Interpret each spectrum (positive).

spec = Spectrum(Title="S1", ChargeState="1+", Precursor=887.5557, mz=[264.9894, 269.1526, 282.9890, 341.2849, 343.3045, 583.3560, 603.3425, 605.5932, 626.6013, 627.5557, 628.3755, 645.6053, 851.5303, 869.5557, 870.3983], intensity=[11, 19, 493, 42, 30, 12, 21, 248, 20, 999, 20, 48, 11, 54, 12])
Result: Tentatively the lipid PI 38:4 (C47H83O13P, [M+H]+). A better scan would help confirm this. (p = 0.66). tR 30.8 min.

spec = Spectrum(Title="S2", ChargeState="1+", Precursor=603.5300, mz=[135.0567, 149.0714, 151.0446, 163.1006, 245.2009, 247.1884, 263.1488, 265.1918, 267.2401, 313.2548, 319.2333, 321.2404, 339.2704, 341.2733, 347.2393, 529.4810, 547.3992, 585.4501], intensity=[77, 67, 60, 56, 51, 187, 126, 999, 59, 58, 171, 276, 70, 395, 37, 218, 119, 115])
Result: Composition C39H71O4+; not identified further. A better scan would help confirm this. tR 31.8 min.

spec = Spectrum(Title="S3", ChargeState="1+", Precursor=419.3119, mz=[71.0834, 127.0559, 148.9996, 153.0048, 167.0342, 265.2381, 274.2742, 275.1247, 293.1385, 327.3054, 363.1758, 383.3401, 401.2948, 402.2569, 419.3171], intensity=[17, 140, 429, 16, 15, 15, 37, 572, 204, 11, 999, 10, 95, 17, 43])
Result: Composition C26H43O4+; not identified further. A better scan would help confirm this. Much of the strong signal is not assigned to this ion. tR 30.6 min.

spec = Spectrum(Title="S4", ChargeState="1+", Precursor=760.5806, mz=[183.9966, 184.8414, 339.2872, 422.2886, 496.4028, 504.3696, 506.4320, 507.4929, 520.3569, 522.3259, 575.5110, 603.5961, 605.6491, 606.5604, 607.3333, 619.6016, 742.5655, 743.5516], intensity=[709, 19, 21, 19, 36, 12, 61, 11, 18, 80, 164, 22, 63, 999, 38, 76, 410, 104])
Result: Ion formula probably C42H83NO8P+. A better scan would help confirm this. tR 30.1 min.

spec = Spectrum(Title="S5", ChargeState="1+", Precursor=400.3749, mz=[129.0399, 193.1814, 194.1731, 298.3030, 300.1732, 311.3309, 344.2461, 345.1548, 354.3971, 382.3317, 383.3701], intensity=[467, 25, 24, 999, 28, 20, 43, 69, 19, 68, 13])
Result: Ion formula probably C24H50NO3+. Much of the strong signal is not assigned to this ion. tR 30.3 min.

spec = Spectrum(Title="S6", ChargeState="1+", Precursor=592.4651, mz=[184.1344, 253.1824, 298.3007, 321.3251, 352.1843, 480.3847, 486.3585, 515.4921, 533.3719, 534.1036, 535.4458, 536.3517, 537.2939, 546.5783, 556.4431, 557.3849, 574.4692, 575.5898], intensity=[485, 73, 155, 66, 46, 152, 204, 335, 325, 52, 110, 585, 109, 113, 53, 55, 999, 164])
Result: Composition C32H67NO6P+; not identified further. A better scan would help confirm this. tR 31.6 min.

spec = Spectrum(Title="S7", ChargeState="1+", Precursor=566.4727, mz=[184.0710, 295.1881, 298.3080, 316.3183, 338.2297, 356.2402, 548.4631, 566.4733], intensity=[6, 84, 146, 15, 61, 61, 340, 999], annotation=["", "C17H27O4+", "C19H40NO+", "C19H42NO2+", "C19H32NO4+", "C19H34NO5+", "C34H62NO4+ (H2O lost)", "precursor"])
Result: Ion formula probably C34H64NO5+. A better scan would help confirm this. (p = 0.74). tR 29.9 min.

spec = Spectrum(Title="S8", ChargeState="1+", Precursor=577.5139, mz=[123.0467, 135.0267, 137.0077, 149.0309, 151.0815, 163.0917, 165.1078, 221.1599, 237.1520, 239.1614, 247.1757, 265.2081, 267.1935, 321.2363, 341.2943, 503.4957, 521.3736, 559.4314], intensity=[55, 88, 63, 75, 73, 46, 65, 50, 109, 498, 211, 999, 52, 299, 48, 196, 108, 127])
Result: Composition C37H69O4+; not identified further. A better scan would help confirm this. tR 31.8 min.

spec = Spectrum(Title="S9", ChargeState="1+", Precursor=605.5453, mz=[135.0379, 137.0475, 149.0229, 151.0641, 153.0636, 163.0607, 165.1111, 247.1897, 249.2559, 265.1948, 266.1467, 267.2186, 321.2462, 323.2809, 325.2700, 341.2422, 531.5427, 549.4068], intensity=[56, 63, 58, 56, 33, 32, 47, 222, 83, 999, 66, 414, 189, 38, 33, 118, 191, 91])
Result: Ion formula probably C39H73O4+. A better scan would help confirm this. tR 31.0 min.

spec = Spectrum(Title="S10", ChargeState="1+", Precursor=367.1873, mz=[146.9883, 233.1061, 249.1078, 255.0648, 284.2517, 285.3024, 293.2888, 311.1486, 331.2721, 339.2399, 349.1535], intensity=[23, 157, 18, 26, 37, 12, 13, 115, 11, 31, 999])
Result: Composition C23H27O4+; not identified further. A better scan would help confirm this. Much of the strong signal is not assigned to this ion. tR 31.2 min.

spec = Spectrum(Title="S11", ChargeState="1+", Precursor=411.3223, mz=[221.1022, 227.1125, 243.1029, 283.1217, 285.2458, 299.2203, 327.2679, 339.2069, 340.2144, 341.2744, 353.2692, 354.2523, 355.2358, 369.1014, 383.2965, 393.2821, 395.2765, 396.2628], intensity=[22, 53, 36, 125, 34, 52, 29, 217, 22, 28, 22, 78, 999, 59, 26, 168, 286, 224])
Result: Ion formula probably C28H43O2+. A better scan would help confirm this. Much of the strong signal is not assigned to this ion. tR 31.7 min.

spec = Spectrum(Title="S12", ChargeState="1+", Precursor=636.4905, mz=[184.0140, 294.2232, 525.2454, 580.2216, 581.2886, 590.4548, 618.2995, 619.3779, 636.4817], intensity=[999, 14, 16, 34, 197, 20, 39, 40, 41], annotation=["C7H7NO3P+", "", "", "", "", "", "", "", ""])
Result: Tentatively the lipid PC O-26:0 (C34H70NO7P, [M+H]+). A better scan would help confirm this. (p = 0.69). tR 31.6 min.

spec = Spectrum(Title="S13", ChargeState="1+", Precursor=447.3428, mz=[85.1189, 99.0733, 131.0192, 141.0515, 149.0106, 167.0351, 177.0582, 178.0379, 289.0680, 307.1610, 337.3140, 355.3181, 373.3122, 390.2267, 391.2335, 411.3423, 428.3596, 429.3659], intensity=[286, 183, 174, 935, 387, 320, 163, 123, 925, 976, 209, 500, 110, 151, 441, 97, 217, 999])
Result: Ion formula probably C28H47O4+. Much of the strong signal is not assigned to this ion. tR 31.3 min.

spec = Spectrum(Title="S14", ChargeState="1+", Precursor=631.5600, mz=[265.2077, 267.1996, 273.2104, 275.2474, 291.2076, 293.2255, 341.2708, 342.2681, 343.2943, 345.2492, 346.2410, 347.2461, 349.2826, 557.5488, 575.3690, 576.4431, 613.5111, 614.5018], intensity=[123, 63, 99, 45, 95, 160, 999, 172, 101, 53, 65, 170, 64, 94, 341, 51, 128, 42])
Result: Composition C41H75O4+; not identified further. A better scan would help confirm this. tR 31.5 min.

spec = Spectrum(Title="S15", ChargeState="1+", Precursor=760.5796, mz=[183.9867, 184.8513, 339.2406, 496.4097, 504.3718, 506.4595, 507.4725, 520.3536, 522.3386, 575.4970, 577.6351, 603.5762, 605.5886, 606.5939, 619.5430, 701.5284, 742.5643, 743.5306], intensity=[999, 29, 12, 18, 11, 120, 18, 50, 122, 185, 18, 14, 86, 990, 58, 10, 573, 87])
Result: Ion formula probably C42H83NO8P+. A better scan would help confirm this. tR 31.0 min.

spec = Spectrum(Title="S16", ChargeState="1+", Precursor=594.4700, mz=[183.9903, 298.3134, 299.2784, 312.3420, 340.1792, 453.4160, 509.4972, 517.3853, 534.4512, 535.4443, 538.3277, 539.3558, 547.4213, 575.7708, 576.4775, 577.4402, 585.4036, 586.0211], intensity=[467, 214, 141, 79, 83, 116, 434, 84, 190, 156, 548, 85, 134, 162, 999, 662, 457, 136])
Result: Ion formula probably C35H64NO6+. A better scan would help confirm this. tR 30.8 min.

spec = Spectrum(Title="S17", ChargeState="1+", Precursor=631.5600, mz=[93.0692, 95.0849, 97.1005, 107.0847, 109.1003, 111.1159, 121.1001, 123.1159, 133.1001, 135.1158, 137.1314, 149.1312, 161.1312, 163.1469, 265.2509, 267.2665, 341.3020, 631.5603], intensity=[214, 999, 399, 201, 658, 201, 359, 390, 95, 287, 161, 143, 119, 105, 91, 87, 526, 959], annotation=["C7H9+", "C7H11+", "C7H13+", "C8H11+", "C8H13+", "C8H15+", "C9H13+", "C9H15+", "C10H13+", "C10H15+", "C10H17+", "C11H17+", "C12H17+", "C12H19+", "C18H33O+", "C18H35O+", "C21H41O3+", "precursor"])
Result: Ion C41H75O4+, likely [M+H-H2O]+ of C41H76O5; structure open. Class: Glycerolipids. (p = 0.90). tR 30.3 min.

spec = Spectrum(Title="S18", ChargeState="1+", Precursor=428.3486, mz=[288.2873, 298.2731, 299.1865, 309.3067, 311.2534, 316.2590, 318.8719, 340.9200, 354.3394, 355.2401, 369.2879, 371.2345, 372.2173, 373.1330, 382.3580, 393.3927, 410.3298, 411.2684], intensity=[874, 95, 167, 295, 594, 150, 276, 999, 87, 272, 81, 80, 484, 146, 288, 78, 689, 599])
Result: Ion formula probably C28H46NO2+. A better scan would help confirm this. Much of the strong signal is not assigned to this ion. tR 30.0 min.

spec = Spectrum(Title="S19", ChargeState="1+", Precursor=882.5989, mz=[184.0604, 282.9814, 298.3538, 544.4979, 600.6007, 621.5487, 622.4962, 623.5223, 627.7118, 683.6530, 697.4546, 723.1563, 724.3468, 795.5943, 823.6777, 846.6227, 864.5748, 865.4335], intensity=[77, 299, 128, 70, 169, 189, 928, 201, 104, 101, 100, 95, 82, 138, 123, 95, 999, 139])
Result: Ion formula probably C45H89NO13P+. Another ion of the same compound would help confirm this. tR 31.0 min.

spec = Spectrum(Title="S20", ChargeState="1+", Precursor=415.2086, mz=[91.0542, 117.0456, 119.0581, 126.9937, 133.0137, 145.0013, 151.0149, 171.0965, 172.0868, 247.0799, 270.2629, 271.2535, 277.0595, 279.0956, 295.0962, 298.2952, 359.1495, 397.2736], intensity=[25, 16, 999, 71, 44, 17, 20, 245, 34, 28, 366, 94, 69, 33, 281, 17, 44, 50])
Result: Ion formula probably C24H31O6+. A better scan would help confirm this. Much of the strong signal is not assigned to this ion. tR 30.9 min.

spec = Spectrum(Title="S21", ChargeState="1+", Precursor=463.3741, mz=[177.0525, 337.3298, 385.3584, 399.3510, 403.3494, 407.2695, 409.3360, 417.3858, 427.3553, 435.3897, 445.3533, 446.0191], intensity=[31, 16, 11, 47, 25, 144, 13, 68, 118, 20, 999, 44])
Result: Composition C29H51O4+; not identified further. A better scan would help confirm this. Much of the strong signal is not assigned to this ion. tR 31.2 min.

spec = Spectrum(Title="S22", ChargeState="1+", Precursor=513.3454, mz=[270.2774, 345.1579, 401.2207, 457.2833, 513.3455], intensity=[16, 30, 340, 999, 953], annotation=["", "", "C24H34O3P+", "C28H42O3P+ (C4H8 lost)", "precursor"])
Result: Ion formula probably C32H50O3P+. (p = 0.72). tR 30.5 min.
Possible structures for C32H49O3P [M+H]+ (probability): CC(C)COp1oc2c(C(C)(C)C)cc(C(C)(C)C)cc2c2cc(C(C)(C)C)cc(C(C)(C)C)c2o1: 12%; CCCCOp1oc2c(C(C)(C)C)cc(C(C)(C)C)cc2c2cc(C(C)(C)C)cc(C(C)(C)C)c2o1 (in silico): 8%; CC(C)COp1oc2c(CC(C)C)cc(CC(C)C)cc2c2cc(CC(C)C)cc(CC(C)C)c2o1: 4%; not listed: 76%

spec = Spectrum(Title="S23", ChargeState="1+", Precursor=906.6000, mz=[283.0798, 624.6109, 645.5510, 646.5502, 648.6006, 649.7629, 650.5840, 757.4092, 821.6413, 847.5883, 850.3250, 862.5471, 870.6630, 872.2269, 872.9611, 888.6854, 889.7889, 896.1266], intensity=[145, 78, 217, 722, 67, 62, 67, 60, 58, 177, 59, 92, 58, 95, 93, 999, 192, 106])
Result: Ion formula probably C47H89NO13P+. tR 31.7 min.

spec = Spectrum(Title="S24", ChargeState="1+", Precursor=548.4633, mz=[210.1171, 211.1938, 219.1147, 244.2217, 270.2191, 270.8892, 288.2728, 305.1377, 442.3084, 492.3622, 530.4461, 531.4410, 548.4619], intensity=[24, 15, 173, 11, 856, 38, 12, 94, 13, 107, 69, 50, 999], annotation=["", "", "C17H15+", "", "C19H28N+", "", "", "", "", "", "", "", "precursor"])
Result: Ion formula probably C34H62NO4+. A better scan would help confirm this. (p = 0.73). tR 30.5 min.

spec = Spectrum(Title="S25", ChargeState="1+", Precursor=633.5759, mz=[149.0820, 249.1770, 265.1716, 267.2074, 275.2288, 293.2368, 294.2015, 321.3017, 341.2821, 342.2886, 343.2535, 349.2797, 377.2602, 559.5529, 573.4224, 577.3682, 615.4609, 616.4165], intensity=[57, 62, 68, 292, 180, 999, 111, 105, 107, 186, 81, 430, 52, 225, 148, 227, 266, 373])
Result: Ion formula probably C41H77O4+. A better scan would help confirm this. tR 31.4 min.

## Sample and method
Species: Homo sapiens
Instrument: LTQ Orbitrap Velos
Preparation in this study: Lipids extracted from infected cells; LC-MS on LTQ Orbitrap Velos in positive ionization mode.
Treatment: mock infection
Material: cells
Time: 72 h post-infection
Strain: 2B4
Dose: MOI 5
Method: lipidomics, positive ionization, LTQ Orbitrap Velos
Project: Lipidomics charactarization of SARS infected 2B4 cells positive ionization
